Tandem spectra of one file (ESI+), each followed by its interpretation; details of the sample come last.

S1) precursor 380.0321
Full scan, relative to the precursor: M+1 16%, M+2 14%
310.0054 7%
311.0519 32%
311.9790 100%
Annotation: Reads as inorganic or metal-containing ion. This scan alone may not settle the call. tR 938 s. CE 35.

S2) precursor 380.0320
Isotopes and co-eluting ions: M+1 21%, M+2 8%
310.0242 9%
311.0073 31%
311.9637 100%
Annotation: Reads as inorganic or metal-containing ion. This scan alone may not settle the call. tR 940 s. CE 35.

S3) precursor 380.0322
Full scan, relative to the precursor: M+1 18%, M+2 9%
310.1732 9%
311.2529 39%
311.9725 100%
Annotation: Reads as inorganic or metal-containing ion. This scan alone may not settle the call. tR 942 s. CE 35.

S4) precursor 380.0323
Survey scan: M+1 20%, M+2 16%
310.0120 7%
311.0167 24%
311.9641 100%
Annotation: Reads as inorganic or metal-containing ion. This scan alone may not settle the call. tR 944 s. CE 35.

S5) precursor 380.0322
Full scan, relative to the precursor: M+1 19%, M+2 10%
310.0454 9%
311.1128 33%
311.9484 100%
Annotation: Reads as inorganic or metal-containing ion. This scan alone may not settle the call. tR 946 s. CE 35.

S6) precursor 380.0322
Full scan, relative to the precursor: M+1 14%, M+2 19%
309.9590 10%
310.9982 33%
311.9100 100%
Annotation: Reads as inorganic or metal-containing ion. tR 947 s. CE 35.

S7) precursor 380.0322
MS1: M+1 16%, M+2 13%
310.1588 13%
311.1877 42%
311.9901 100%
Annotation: Reads as inorganic or metal-containing ion. This scan alone may not settle the call. tR 949 s. CE 35.

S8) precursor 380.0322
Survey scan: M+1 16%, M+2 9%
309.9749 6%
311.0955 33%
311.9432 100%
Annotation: Reads as inorganic or metal-containing ion. This scan alone may not settle the call. tR 951 s. CE 35.

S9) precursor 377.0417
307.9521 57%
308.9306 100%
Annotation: Reads as inorganic or metal-containing ion. This scan alone may not settle the call. tR 952 s. CE 35.

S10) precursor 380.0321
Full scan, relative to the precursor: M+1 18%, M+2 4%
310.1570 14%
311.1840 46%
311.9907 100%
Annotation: Reads as inorganic or metal-containing ion. This scan alone may not settle the call. tR 953 s. CE 35.

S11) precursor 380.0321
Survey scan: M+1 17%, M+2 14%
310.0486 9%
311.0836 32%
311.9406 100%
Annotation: Reads as inorganic or metal-containing ion. This scan alone may not settle the call. tR 955 s. CE 35.

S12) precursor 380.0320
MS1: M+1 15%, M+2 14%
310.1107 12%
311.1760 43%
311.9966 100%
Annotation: Reads as inorganic or metal-containing ion. This scan alone may not settle the call. tR 957 s. CE 35.

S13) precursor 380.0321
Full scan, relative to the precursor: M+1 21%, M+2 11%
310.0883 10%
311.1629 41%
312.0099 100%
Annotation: Reads as inorganic or metal-containing ion. This scan alone may not settle the call. tR 958 s. CE 35.

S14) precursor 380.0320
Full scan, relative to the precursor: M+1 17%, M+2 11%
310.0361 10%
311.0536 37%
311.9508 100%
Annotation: Reads as inorganic or metal-containing ion. This scan alone may not settle the call. tR 960 s. CE 35.

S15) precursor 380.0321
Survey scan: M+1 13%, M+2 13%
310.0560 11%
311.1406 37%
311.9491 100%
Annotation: Reads as inorganic or metal-containing ion. This scan alone may not settle the call. tR 962 s. CE 35.

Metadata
Organism listed for the study: Spinacia oleracea
Mass spectrometer: LTQ-FT (Thermo Fisher Scientific)
Sample: treatment: UV cut film; tissue: leaf; organism: Spinacia oleracea; cultivar: Wasesaradaakari
Accession: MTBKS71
